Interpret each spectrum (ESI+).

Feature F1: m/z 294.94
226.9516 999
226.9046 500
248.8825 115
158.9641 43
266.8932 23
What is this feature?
Likely inorganic or metal-containing ion. Retention 4796 s.

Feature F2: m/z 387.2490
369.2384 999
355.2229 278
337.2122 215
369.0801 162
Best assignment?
No confident formula. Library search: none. Retention 4919 s.

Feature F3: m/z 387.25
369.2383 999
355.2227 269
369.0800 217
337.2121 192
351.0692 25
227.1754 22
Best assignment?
No confident formula. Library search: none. Retention 4966 s.

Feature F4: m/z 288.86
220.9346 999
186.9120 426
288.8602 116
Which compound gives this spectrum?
Likely inorganic or metal-containing ion. Retention 4816 s.

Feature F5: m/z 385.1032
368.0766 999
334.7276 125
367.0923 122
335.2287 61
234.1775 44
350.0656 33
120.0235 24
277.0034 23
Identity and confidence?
No confident formula. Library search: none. Retention 4933 s.

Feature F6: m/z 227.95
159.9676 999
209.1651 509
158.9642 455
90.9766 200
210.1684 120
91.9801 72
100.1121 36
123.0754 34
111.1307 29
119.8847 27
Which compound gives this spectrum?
Likely inorganic or metal-containing ion. Retention 4798 s.

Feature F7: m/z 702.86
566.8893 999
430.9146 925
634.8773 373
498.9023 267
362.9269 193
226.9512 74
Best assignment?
Likely salt cluster ion: C10H10O20Na11+. Retention 4755 s.

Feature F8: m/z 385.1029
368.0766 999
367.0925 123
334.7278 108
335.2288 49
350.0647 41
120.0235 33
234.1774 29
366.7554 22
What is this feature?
No confident formula. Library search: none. Retention 4966 s.

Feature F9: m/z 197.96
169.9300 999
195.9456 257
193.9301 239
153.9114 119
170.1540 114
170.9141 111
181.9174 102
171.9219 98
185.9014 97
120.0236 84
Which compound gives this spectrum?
Likely inorganic or metal-containing ion. Retention 5002 s.

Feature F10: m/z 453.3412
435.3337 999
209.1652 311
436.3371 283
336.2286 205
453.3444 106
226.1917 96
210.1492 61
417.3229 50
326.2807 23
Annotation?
No confident formula. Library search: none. Retention 4782 s.

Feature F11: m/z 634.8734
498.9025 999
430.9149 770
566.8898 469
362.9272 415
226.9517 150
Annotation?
Likely inorganic or metal-containing ion. Retention 4777 s.

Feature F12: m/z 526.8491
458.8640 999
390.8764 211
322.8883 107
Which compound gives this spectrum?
Likely inorganic or metal-containing ion. Retention 4790 s.

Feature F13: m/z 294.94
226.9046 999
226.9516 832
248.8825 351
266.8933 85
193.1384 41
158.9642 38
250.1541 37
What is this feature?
Likely inorganic or metal-containing ion. Retention 4826 s.

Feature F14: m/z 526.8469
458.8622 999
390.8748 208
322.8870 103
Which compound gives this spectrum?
Likely inorganic or metal-containing ion. Retention 4755 s.

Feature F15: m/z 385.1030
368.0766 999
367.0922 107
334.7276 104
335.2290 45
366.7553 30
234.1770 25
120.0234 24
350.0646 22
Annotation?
No confident formula. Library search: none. Retention 5194 s.

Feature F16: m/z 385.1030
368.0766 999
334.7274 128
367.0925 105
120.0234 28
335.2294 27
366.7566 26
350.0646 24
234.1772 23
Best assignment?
No confident formula. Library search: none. Retention 5224 s.

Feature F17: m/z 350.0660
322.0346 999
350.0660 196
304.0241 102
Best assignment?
No confident formula. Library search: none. Retention 5426 s.

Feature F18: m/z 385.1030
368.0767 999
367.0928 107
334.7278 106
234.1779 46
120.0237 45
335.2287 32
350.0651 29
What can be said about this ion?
No confident formula. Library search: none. Retention 5164 s.

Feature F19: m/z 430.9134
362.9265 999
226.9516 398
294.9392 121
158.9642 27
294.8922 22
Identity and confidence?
Likely inorganic or metal-containing ion. Retention 4820 s.

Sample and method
Source given for the study: environmental samples
Mass spectrometer: LTQ Orbitrap Velos Pro
Sample metadata: time: day 14; health: hydraulic fracturing unimpacted; treatment: DBNPA biocide; material: stream water; microcosm type: abiotic; setting: East Elk stream
Study: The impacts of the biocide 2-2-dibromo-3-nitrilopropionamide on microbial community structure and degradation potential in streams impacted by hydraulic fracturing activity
